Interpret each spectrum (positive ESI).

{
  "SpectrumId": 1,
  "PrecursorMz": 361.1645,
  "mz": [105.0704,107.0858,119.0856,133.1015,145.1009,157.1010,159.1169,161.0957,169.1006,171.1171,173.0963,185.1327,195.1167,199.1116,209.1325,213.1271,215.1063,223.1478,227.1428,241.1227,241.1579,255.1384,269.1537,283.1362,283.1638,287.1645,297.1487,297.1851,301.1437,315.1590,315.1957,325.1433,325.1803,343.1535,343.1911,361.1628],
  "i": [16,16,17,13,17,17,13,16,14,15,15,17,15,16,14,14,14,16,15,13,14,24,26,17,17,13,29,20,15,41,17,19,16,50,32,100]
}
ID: Losses from the precursor: 2 H2O to 325.1433, CH2O2 to 315.1590, CH2O2 + H2O to 297.1487, C6H8O6 to 185.1327. By mass alone: 119.0856 C9H11+, 107.0858 C8H11+, 105.0704 C8H9+. Retention 440 s.

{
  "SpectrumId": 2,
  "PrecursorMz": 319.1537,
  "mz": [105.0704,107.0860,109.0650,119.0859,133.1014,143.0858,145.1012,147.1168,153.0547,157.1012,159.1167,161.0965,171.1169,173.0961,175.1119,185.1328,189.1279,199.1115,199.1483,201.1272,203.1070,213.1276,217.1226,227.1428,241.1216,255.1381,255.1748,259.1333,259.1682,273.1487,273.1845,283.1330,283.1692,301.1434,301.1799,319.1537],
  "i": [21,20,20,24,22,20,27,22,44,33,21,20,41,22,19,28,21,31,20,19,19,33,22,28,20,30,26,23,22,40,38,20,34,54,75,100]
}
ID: The ion is C18H23O5+. Retention 450 s.
Annotated peaks: 105.0704 C8H9+; 107.0860 C8H11+; 109.0650 C7H9O+; 119.0859 C9H11+; 143.0858 C11H11+ loss of C7H12O5; 147.1168 C11H15+ loss of C7H8O5; 153.0547 C8H9O3+ loss of C10H14O2; 161.0965 C11H13O+ loss of C7H10O4; 175.1119 C12H15O+ loss of C6H8O4; 185.1328 C14H17+ loss of C4H6O5; 189.1279 C13H17O+ loss of C5H6O4; 199.1115 C14H15O+ loss of C4H8O4; 199.1483 C15H19+ loss of C3H4O5; 201.1272 C14H17O+ loss of C4H6O4; 203.1070 C13H15O2+ loss of C5H8O3; 213.1276 C15H17O+ loss of C3H6O4; 217.1226 C14H17O2+ loss of C4H6O3; 227.1428 C16H19O+ loss of C2H4O4; 255.1381 C17H19O2+ loss of CH2O2 + H2O; 259.1333 C16H19O3+ loss of C2H4O2; 273.1487 C17H21O3+ loss of CH2O2; 283.1330 C18H19O3+ loss of 2 H2O; 301.1434 C18H21O4+ loss of H2O; 319.1537 C18H23O5+ precursor

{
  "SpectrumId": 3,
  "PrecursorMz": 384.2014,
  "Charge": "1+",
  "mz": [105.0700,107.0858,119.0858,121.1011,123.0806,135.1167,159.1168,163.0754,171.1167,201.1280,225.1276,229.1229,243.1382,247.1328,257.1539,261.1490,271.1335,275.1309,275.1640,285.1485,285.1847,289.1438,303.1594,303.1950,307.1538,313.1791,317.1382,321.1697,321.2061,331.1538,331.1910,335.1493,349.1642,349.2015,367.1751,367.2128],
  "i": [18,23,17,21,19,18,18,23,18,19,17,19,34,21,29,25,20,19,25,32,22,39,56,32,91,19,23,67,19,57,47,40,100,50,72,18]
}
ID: Ion C19H30NO7+, likely [M+NH4]+ of C19H26O7; structure open. Retention 442 s.
Annotated peaks: 105.0700 C8H9+; 107.0858 C8H11+; 119.0858 C9H11+; 121.1011 C9H13+; 123.0806 C8H11O+; 135.1167 C10H15+; 163.0754 C10H11O2+; 201.1280 C14H17O+ loss of C5H13NO6; 225.1276 C16H17O+ loss of C3H13NO6; 243.1382 C16H19O2+ loss of C3H11NO5; 247.1328 C15H19O3+ loss of C4H11NO4; 257.1539 C17H21O2+ loss of C2H9NO5; 261.1490 C16H21O3+ loss of C3H9NO4; 271.1335 C17H19O3+ loss of C2H11NO4; 275.1640 C17H23O3+ loss of C2H7NO4; 285.1485 C18H21O3+ loss of CH9NO4; 289.1438 C17H21O4+ loss of C2H9NO3; 303.1594 C18H23O4+ loss of CH7NO3; 307.1538 C17H23O5+ loss of C2H7NO2; 317.1382 C18H21O5+ loss of CH9NO2; 321.1697 C18H25O5+ loss of CH5NO2; 331.1538 C19H23O5+ loss of 2 H2O + NH3; 335.1493 C18H23O6+ loss of CH7NO; 367.1751 C19H27O7+ loss of NH3

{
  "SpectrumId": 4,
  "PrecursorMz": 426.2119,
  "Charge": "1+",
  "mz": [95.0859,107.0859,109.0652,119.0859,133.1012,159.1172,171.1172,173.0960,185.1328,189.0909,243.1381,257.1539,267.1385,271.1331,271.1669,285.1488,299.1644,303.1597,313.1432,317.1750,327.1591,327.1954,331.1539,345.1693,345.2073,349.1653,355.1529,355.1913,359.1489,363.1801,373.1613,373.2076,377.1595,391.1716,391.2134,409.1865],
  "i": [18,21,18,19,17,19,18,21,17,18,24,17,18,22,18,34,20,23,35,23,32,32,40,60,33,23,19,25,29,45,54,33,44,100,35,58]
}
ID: Ion C21H32NO8+, likely [M+NH4]+ of C21H28O8; structure open. Retention 434 s.
Annotated peaks: 95.0859 C7H11+; 107.0859 C8H11+; 109.0652 C7H9O+; 119.0859 C9H11+; 185.1328 C14H17+; 189.0909 C12H13O2+; 243.1381 C16H19O2+ loss of C5H13NO6; 257.1539 C17H21O2+ loss of C4H11NO6; 267.1385 C18H19O2+ loss of C3H13NO6; 285.1488 C18H21O3+ loss of C3H11NO5; 299.1644 C19H23O3+ loss of C2H9NO5; 303.1597 C18H23O4+ loss of C3H9NO4; 313.1432 C19H21O4+ loss of C2H11NO4; 317.1750 C19H25O4+ loss of C2H7NO4; 327.1591 C20H23O4+ loss of CH9NO4; 331.1539 C19H23O5+ loss of C2H9NO3; 349.1653 C19H25O6+ loss of C2H7NO2; 359.1489 C20H23O6+ loss of CH9NO2; 363.1801 C20H27O6+ loss of CH5NO2; 377.1595 C20H25O7+ loss of CH7NO; 409.1865 C21H29O8+ loss of NH3

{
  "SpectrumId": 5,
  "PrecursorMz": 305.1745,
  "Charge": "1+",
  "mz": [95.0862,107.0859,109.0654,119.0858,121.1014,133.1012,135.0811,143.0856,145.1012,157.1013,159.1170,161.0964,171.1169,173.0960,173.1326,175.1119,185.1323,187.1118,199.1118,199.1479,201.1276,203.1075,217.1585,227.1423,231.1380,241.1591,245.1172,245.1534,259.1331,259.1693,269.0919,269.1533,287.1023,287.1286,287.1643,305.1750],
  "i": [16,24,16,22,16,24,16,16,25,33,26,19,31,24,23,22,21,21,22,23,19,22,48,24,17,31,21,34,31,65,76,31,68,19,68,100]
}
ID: The ion is C18H25O4+. Retention 450 s.
Annotated peaks: 95.0862 C7H11+; 107.0859 C8H11+ loss of C10H14O4; 109.0654 C7H9O+ loss of C11H16O3; 119.0858 C9H11+ loss of C9H14O4; 121.1014 C9H13+ loss of C9H12O4; 135.0811 C9H11O+ loss of C9H14O3; 143.0856 C11H11+ loss of C7H14O4; 161.0964 C11H13O+ loss of C7H12O3; 173.1326 C13H17+ loss of C5H8O4; 175.1119 C12H15O+ loss of C6H10O3; 185.1323 C14H17+ loss of C4H8O4; 187.1118 C13H15O+ loss of C5H10O3; 199.1118 C14H15O+ loss of C4H10O3; 199.1479 C15H19+ loss of C3H6O4; 201.1276 C14H17O+ loss of C4H8O3; 203.1075 C13H15O2+ loss of C5H10O2; 217.1585 C15H21O+ loss of C3H4O3; 231.1380 C15H19O2+ loss of C3H6O2; 241.1591 C17H21O+ loss of CH2O2 + H2O; 245.1172 C15H17O3+ loss of C3H8O; 245.1534 C16H21O2+ loss of C2H4O2; 259.1331 C16H19O3+ loss of C2H6O; 259.1693 C17H23O2+ loss of CH2O2; 287.1643 C18H23O3+ loss of H2O; 305.1750 C18H25O4+ precursor

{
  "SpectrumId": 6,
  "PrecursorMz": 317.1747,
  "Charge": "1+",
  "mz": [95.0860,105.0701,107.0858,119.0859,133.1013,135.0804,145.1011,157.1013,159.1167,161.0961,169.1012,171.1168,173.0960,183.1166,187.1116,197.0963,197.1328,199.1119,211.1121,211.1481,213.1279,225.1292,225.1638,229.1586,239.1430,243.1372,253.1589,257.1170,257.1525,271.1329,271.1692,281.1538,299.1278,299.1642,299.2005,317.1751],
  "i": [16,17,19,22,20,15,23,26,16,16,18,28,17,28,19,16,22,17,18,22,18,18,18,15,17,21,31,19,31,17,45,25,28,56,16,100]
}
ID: Ion C19H25O4+, likely [M+H]+ of C19H24O4; structure open. Retention 452 s.
Annotated peaks: 95.0860 C7H11+; 105.0701 C8H9+; 107.0858 C8H11+; 119.0859 C9H11+ loss of C10H14O4; 135.0804 C9H11O+ loss of C10H14O3; 161.0961 C11H13O+ loss of C8H12O3; 169.1012 C13H13+ loss of C6H12O4; 183.1166 C14H15+ loss of C5H10O4; 187.1116 C13H15O+ loss of C6H10O3; 197.0963 C14H13O+ loss of C5H12O3; 197.1328 C15H17+ loss of C4H8O4; 199.1119 C14H15O+ loss of C5H10O3; 211.1121 C15H15O+ loss of C4H10O3; 211.1481 C16H19+ loss of C3H6O4; 213.1279 C15H17O+ loss of C4H8O3; 225.1638 C17H21+ loss of C2H4O4; 229.1586 C16H21O+ loss of C3H4O3; 239.1430 C17H19O+ loss of C2H6O3; 253.1589 C18H21O+ loss of CH2O2 + H2O; 257.1170 C16H17O3+ loss of C3H8O; 271.1329 C17H19O3+ loss of C2H6O; 271.1692 C18H23O2+ loss of CH2O2; 281.1538 C19H21O2+ loss of 2 H2O; 299.1642 C19H23O3+ loss of H2O; 317.1751 C19H25O4+ precursor

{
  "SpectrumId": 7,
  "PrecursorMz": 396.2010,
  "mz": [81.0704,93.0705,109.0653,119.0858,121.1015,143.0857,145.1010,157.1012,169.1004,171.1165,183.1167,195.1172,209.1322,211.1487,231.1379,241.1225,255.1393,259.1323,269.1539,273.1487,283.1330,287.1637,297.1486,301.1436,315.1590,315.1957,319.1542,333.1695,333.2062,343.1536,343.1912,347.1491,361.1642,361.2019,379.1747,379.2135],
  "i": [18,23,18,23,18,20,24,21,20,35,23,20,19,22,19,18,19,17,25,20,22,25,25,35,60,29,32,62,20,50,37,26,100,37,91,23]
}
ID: Ion C20H30NO7+, likely [M+NH4]+ of C20H26O7; structure open. Retention 440 s.
Annotated peaks: 81.0704 C6H9+; 93.0705 C7H9+; 109.0653 C7H9O+; 119.0858 C9H11+; 121.1015 C9H13+; 143.0857 C11H11+; 183.1167 C14H15+; 195.1172 C15H15+; 209.1322 C16H17+ loss of C4H13NO7; 211.1487 C16H19+ loss of C4H11NO7; 231.1379 C15H19O2+ loss of C5H11NO5; 255.1393 C17H19O2+ loss of C3H11NO5; 269.1539 C18H21O2+ loss of C2H9NO5; 273.1487 C17H21O3+ loss of C3H9NO4; 283.1330 C18H19O3+ loss of C2H11NO4; 297.1486 C19H21O3+ loss of CH9NO4; 301.1436 C18H21O4+ loss of C2H9NO3; 315.1590 C19H23O4+ loss of CH7NO3; 319.1542 C18H23O5+ loss of C2H7NO2; 333.1695 C19H25O5+ loss of CH5NO2; 347.1491 C19H23O6+ loss of CH7NO

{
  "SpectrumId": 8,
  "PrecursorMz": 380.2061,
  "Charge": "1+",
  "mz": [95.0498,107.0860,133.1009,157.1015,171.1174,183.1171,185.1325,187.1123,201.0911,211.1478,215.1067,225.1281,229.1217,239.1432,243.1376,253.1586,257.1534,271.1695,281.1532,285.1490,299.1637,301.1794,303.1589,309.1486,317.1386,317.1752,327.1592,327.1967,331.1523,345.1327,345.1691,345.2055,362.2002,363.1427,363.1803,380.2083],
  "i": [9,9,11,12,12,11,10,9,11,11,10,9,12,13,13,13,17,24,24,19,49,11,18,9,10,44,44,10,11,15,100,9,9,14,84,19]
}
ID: Ion C20H30NO6+, likely [M+NH4]+ of C20H26O6; structure open. Retention 447 s.
Annotated peaks: 95.0498 C6H7O+; 107.0860 C8H11+; 183.1171 C14H15+ loss of C6H15NO6; 185.1325 C14H17+ loss of C6H13NO6; 187.1123 C13H15O+ loss of C7H15NO5; 201.0911 C13H13O2+ loss of C7H17NO4; 211.1478 C16H19+ loss of C4H11NO6; 215.1067 C14H15O2+ loss of C6H15NO4; 239.1432 C17H19O+ loss of C3H11NO5; 253.1586 C18H21O+ loss of C2H9NO5; 257.1534 C17H21O2+ loss of C3H9NO4; 271.1695 C18H23O2+ loss of C2H7NO4; 285.1490 C18H21O3+ loss of C2H9NO3; 303.1589 C18H23O4+ loss of C2H7NO2; 309.1486 C20H21O3+ loss of H9NO3; 317.1386 C18H21O5+ loss of C2H9NO; 317.1752 C19H25O4+ loss of CH5NO2; 327.1592 C20H23O4+ loss of 2 H2O + NH3; 363.1803 C20H27O6+ loss of NH3; 380.2083 C20H30NO6+ precursor

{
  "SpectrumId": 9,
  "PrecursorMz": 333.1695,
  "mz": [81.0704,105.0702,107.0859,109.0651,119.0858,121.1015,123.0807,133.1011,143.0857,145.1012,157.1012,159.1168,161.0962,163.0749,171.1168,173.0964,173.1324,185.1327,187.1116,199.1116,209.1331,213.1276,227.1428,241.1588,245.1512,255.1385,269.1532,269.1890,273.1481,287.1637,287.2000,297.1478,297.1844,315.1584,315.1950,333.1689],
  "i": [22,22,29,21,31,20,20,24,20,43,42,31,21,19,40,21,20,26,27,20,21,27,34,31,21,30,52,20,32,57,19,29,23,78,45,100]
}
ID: The ion is C19H25O5+. Retention 451 s.
Annotated peaks: 81.0704 C6H9+; 105.0702 C8H9+; 107.0859 C8H11+; 109.0651 C7H9O+; 119.0858 C9H11+; 121.1015 C9H13+; 123.0807 C8H11O+; 143.0857 C11H11+ loss of C8H14O5; 161.0962 C11H13O+ loss of C8H12O4; 163.0749 C10H11O2+ loss of C9H14O3; 173.1324 C13H17+ loss of C6H8O5; 185.1327 C14H17+ loss of C5H8O5; 187.1116 C13H15O+ loss of C6H10O4; 199.1116 C14H15O+ loss of C5H10O4; 209.1331 C16H17+ loss of C3H8O5; 213.1276 C15H17O+ loss of C4H8O4; 227.1428 C16H19O+ loss of C3H6O4; 241.1588 C17H21O+ loss of C2H4O4; 255.1385 C17H19O2+ loss of C2H6O3; 333.1689 C19H25O5+ precursor

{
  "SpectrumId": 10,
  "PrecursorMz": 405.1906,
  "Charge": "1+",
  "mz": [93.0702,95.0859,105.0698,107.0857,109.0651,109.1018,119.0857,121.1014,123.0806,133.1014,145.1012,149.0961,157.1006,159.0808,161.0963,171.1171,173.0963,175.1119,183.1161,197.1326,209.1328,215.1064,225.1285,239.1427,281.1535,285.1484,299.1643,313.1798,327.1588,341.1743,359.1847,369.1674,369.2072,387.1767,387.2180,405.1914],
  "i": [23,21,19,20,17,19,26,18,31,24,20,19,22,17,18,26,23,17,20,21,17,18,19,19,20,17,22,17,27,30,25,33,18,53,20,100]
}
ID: Ion C22H29O7+, likely [M+H]+ of C22H28O7; structure open. Retention 446 s.
Annotated peaks: 93.0702 C7H9+; 95.0859 C7H11+; 105.0698 C8H9+; 107.0857 C8H11+; 109.0651 C7H9O+; 109.1018 C8H13+; 119.0857 C9H11+; 121.1014 C9H13+; 123.0806 C8H11O+; 149.0961 C10H13O+; 159.0808 C11H11O+; 161.0963 C11H13O+; 175.1119 C12H15O+; 197.1326 C15H17+; 209.1328 C16H17+ loss of C6H12O7; 215.1064 C14H15O2+ loss of C8H14O5; 225.1285 C16H17O+ loss of C6H12O6; 281.1535 C19H21O2+ loss of C3H8O5; 285.1484 C18H21O3+ loss of C4H8O4; 299.1643 C19H23O3+ loss of C3H6O4; 313.1798 C20H25O3+ loss of C2H4O4; 405.1914 C22H29O7+ precursor

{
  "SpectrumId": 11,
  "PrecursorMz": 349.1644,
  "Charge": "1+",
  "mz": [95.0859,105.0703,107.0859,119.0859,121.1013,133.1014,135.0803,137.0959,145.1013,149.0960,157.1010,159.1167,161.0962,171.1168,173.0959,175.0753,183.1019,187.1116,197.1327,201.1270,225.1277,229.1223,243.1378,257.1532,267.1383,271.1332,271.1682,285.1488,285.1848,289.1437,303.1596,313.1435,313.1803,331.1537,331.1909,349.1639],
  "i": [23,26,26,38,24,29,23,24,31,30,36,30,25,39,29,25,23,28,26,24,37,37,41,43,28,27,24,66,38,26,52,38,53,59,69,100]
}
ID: Ion C19H25O6+, likely [M+H]+ of C19H24O6; structure open. Retention 439 s.
Annotated peaks: 95.0859 C7H11+; 105.0703 C8H9+; 107.0859 C8H11+; 119.0859 C9H11+; 121.1013 C9H13+; 135.0803 C9H11O+; 137.0959 C9H13O+; 149.0960 C10H13O+; 161.0962 C11H13O+ loss of C8H12O5; 175.0753 C11H11O2+ loss of C8H14O4; 183.1019 C10H15O3+ loss of C9H10O3; 187.1116 C13H15O+ loss of C6H10O5; 197.1327 C15H17+ loss of C4H8O6; 201.1270 C14H17O+ loss of C5H8O5; 225.1277 C16H17O+ loss of C3H8O5; 229.1223 C15H17O2+ loss of C4H8O4; 243.1378 C16H19O2+ loss of C3H6O4; 267.1383 C18H19O2+ loss of CH6O4; 271.1332 C17H19O3+ loss of C2H6O3; 285.1488 C18H21O3+ loss of CH2O2 + H2O; 289.1437 C17H21O4+ loss of C2H4O2; 303.1596 C18H23O4+ loss of CH2O2; 313.1435 C19H21O4+ loss of 2 H2O; 331.1537 C19H23O5+ loss of H2O; 349.1639 C19H25O6+ precursor

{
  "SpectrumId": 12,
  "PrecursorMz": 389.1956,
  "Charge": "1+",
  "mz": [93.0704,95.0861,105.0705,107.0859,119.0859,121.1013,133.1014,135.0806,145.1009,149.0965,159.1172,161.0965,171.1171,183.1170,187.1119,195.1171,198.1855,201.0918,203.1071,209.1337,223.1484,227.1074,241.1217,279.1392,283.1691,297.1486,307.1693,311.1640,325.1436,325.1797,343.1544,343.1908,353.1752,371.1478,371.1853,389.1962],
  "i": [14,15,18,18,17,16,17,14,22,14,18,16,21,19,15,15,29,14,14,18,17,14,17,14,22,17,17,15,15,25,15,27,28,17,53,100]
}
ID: Ion C22H29O6+, likely [M+H]+ of C22H28O6; structure open. Retention 450 s.
Chance of each structure for C22H28O6 [M+H]+: Quassin, COC1=CC(C)C2CC3OC(=O)CC4C(C)=C(OC)C(=O)C(C2(C)C1=O)C34C: 16%; COC1=CC(C)C2CC3OC(=O)C=C4C(C)C5OCOC5C(C43C)C2(C)C1=O: 6%; CC1CC(O)C2C3(C)C(=O)C34CCCC3(CC23C12CCC1(CCOC1=O)O2)O4: 3%; other: 75%
Annotated peaks: 93.0704 C7H9+; 95.0861 C7H11+; 105.0705 C8H9+; 107.0859 C8H11+; 119.0859 C9H11+; 121.1013 C9H13+; 135.0806 C9H11O+; 149.0965 C10H13O+; 161.0965 C11H13O+; 183.1170 C14H15+; 187.1119 C13H15O+; 195.1171 C15H15+ loss of C7H14O6; 201.0918 C13H13O2+ loss of C9H16O4; 203.1071 C13H15O2+ loss of C9H14O4; 209.1337 C16H17+ loss of C6H12O6; 223.1484 C17H19+ loss of C5H10O6; 227.1074 C15H15O2+ loss of C7H14O4; 279.1392 C19H19O2+ loss of C3H10O4; 283.1691 C19H23O2+ loss of C3H6O4; 297.1486 C19H21O3+ loss of C3H8O3; 307.1693 C21H23O2+ loss of CH6O4; 311.1640 C20H23O3+ loss of C2H6O3; 325.1436 C20H21O4+ loss of C2H8O2; 325.1797 C21H25O3+ loss of CH2O2 + H2O; 343.1544 C20H23O5+ loss of C2H6O; 343.1908 C21H27O4+ loss of CH2O2; 353.1752 C22H25O4+ loss of 2 H2O; 371.1853 C22H27O5+ loss of H2O; 389.1962 C22H29O6+ precursor

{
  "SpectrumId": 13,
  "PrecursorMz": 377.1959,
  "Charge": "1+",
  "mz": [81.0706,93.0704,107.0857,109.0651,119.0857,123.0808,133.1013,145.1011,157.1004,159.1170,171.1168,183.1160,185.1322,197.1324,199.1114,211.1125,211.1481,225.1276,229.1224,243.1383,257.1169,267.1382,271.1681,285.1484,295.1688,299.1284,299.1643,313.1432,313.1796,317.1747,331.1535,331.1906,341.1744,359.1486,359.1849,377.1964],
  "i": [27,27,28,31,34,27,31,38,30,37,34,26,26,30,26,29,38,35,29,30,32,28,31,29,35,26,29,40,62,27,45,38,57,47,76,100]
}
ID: Ion C21H29O6+, likely [M+H]+ of C21H28O6; structure open. Retention 436 s.
Annotated peaks: 81.0706 C6H9+; 93.0704 C7H9+; 107.0857 C8H11+; 109.0651 C7H9O+; 119.0857 C9H11+; 123.0808 C8H11O+; 185.1322 C14H17+ loss of C7H12O6; 197.1324 C15H17+ loss of C6H12O6; 199.1114 C14H15O+ loss of C7H14O5; 211.1125 C15H15O+ loss of C6H14O5; 211.1481 C16H19+ loss of C5H10O6; 225.1276 C16H17O+ loss of C5H12O5; 229.1224 C15H17O2+ loss of C6H12O4; 243.1383 C16H19O2+ loss of C5H10O4; 267.1382 C18H19O2+ loss of C3H10O4; 285.1484 C18H21O3+ loss of C3H8O3; 299.1284 C18H19O4+ loss of C3H10O2; 299.1643 C19H23O3+ loss of C2H6O3; 313.1432 C19H21O4+ loss of C2H8O2; 313.1796 C20H25O3+ loss of CH2O2 + H2O; 317.1747 C19H25O4+ loss of C2H4O2; 331.1906 C20H27O4+ loss of CH2O2; 341.1744 C21H25O4+ loss of 2 H2O; 377.1964 C21H29O6+ precursor

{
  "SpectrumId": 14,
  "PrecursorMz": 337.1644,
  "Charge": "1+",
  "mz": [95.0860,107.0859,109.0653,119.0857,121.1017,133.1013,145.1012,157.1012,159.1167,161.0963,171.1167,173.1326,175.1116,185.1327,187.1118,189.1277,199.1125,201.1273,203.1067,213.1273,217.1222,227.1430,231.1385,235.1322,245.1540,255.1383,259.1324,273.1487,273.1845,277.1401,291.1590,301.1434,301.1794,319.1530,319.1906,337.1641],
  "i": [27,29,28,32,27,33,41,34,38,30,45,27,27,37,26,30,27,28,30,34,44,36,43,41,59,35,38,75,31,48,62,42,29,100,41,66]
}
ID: Ion C18H25O6+, likely [M+H]+ of C18H24O6; structure open. Retention 439 s.
Annotated peaks: 95.0860 C7H11+; 107.0859 C8H11+; 109.0653 C7H9O+; 119.0857 C9H11+; 121.1017 C9H13+; 161.0963 C11H13O+ loss of C7H12O5; 173.1326 C13H17+ loss of C5H8O6; 175.1116 C12H15O+ loss of C6H10O5; 185.1327 C14H17+ loss of C4H8O6; 187.1118 C13H15O+ loss of C5H10O5; 189.1277 C13H17O+ loss of C5H8O5; 199.1125 C14H15O+ loss of C4H10O5; 201.1273 C14H17O+ loss of C4H8O5; 203.1067 C13H15O2+ loss of C5H10O4; 213.1273 C15H17O+ loss of C3H8O5; 217.1222 C14H17O2+ loss of C4H8O4; 227.1430 C16H19O+ loss of C2H6O5; 231.1385 C15H19O2+ loss of C3H6O4; 245.1540 C16H21O2+ loss of C2H4O4; 255.1383 C17H19O2+ loss of CH6O4; 273.1487 C17H21O3+ loss of CH2O2 + H2O; 291.1590 C17H23O4+ loss of CH2O2; 301.1434 C18H21O4+ loss of 2 H2O; 337.1641 C18H25O6+ precursor

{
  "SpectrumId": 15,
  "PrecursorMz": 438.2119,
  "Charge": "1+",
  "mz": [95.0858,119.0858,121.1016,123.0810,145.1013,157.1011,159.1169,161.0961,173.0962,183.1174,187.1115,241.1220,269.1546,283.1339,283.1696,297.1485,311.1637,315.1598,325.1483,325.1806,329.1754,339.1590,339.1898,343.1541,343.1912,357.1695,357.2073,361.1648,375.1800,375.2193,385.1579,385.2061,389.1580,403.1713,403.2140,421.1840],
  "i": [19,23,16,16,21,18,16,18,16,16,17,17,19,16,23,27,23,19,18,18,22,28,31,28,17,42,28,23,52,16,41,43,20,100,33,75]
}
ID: Ion C22H32NO8+, likely [M+NH4]+ of C22H28O8; structure open. Retention 432 s.
Annotated peaks: 95.0858 C7H11+; 119.0858 C9H11+; 121.1016 C9H13+; 123.0810 C8H11O+; 161.0961 C11H13O+; 183.1174 C14H15+; 187.1115 C13H15O+; 269.1546 C18H21O2+ loss of C4H11NO6; 283.1696 C19H23O2+ loss of C3H9NO6; 297.1485 C19H21O3+ loss of C3H11NO5; 315.1598 C19H23O4+ loss of C3H9NO4; 325.1806 C21H25O3+ loss of CH7NO5; 329.1754 C20H25O4+ loss of C2H7NO4; 339.1590 C21H23O4+ loss of CH9NO4; 343.1541 C20H23O5+ loss of C2H9NO3; 343.1912 C21H27O4+ loss of CH5NO4; 357.1695 C21H25O5+ loss of CH7NO3; 361.1648 C20H25O6+ loss of C2H7NO2; 375.1800 C21H27O6+ loss of CH5NO2

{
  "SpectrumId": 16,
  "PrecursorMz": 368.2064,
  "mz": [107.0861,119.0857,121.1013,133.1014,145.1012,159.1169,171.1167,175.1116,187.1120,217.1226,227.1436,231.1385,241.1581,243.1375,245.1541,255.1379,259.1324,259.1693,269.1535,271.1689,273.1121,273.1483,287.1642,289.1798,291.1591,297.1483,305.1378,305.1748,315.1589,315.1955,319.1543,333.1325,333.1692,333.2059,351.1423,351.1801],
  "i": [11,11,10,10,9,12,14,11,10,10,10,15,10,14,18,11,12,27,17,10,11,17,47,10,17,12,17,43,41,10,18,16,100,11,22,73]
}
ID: Ion C19H30NO6+, likely [M+NH4]+ of C19H26O6; structure open. Retention 440 s.
Annotated peaks: 107.0861 C8H11+; 119.0857 C9H11+; 121.1013 C9H13+; 175.1116 C12H15O+ loss of C7H15NO5; 187.1120 C13H15O+ loss of C6H15NO5; 217.1226 C14H17O2+ loss of C5H13NO4; 227.1436 C16H19O+ loss of C3H11NO5; 231.1385 C15H19O2+ loss of C4H11NO4; 245.1541 C16H21O2+ loss of C3H9NO4; 255.1379 C17H19O2+ loss of C2H11NO4; 259.1693 C17H23O2+ loss of C2H7NO4; 269.1535 C18H21O2+ loss of CH9NO4; 273.1121 C16H17O4+ loss of C3H13NO2; 273.1483 C17H21O3+ loss of C2H9NO3; 287.1642 C18H23O3+ loss of CH7NO3; 289.1798 C18H25O3+ loss of CH5NO3; 291.1591 C17H23O4+ loss of C2H7NO2; 297.1483 C19H21O3+ loss of H9NO3; 305.1748 C18H25O4+ loss of CH5NO2; 315.1589 C19H23O4+ loss of 2 H2O + NH3; 319.1543 C18H23O5+ loss of CH7NO; 351.1801 C19H27O6+ loss of NH3

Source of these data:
Source given for the study: environmental samples
Acquired on: Q Exactive
Preparation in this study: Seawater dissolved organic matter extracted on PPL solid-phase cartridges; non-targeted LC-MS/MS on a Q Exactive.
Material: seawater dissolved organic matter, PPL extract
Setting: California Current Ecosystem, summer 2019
Extract: PPL solid-phase extraction
Project: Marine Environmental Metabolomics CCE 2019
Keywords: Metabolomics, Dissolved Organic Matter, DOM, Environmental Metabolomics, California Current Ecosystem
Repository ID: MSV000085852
